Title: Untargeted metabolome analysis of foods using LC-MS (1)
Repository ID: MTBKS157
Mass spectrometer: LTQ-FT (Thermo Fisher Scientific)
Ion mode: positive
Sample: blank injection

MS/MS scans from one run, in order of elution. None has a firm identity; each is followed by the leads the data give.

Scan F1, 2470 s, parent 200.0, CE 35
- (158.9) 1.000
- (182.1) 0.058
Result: Likely inorganic or metal-containing ion. (p = 0.65)

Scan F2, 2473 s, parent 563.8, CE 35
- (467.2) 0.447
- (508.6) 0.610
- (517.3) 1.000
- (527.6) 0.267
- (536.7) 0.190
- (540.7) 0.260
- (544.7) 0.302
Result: Likely inorganic or metal-containing ion. (p = 0.65)

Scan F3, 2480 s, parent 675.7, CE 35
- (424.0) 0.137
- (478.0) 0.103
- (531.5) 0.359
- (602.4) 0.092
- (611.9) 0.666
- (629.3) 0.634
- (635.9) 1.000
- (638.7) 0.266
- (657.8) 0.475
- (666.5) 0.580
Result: Likely inorganic or metal-containing ion. (p = 0.65)

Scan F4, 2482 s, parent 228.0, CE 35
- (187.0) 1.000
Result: Likely inorganic or metal-containing ion. (p = 0.65)

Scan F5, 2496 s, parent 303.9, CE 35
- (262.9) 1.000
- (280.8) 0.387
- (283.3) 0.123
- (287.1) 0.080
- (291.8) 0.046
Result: Likely inorganic or metal-containing ion. (p = 0.65)

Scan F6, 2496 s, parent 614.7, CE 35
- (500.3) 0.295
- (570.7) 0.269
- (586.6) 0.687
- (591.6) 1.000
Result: Likely inorganic or metal-containing ion. (p = 0.65)

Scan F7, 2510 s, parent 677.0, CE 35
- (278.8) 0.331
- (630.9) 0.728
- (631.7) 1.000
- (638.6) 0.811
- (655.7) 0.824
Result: Likely inorganic or metal-containing ion. (p = 0.65)

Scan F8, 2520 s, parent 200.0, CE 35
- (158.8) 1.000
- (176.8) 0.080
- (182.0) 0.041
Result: Likely inorganic or metal-containing ion. (p = 0.65)

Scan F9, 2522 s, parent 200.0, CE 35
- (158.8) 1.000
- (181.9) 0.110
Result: Likely inorganic or metal-containing ion. (p = 0.65)

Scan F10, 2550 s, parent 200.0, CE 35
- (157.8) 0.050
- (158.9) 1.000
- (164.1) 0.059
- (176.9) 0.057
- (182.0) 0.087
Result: Likely inorganic or metal-containing ion. (p = 0.65)

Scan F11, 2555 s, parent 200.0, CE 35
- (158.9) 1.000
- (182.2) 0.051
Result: Likely inorganic or metal-containing ion. (p = 0.65) The spectrum may be mixed.

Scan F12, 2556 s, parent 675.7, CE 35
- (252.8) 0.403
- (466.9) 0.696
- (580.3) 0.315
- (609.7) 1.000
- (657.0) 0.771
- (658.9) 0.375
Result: Likely inorganic or metal-containing ion. (p = 0.65)

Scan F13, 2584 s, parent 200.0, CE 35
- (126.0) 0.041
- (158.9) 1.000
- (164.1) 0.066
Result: Likely inorganic or metal-containing ion. (p = 0.65)

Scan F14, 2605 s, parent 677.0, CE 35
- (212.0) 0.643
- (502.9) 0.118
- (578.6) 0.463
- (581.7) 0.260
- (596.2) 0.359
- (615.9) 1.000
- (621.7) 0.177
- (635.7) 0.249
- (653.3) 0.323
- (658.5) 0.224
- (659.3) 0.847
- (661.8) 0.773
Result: Likely inorganic or metal-containing ion. (p = 0.65)

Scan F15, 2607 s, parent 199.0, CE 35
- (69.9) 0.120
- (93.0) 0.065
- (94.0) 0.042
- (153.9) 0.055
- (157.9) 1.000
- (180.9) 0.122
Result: Likely inorganic or metal-containing ion. (p = 0.65)

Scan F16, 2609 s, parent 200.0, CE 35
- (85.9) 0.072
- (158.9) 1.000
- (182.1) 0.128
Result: Likely inorganic or metal-containing ion. (p = 0.65)
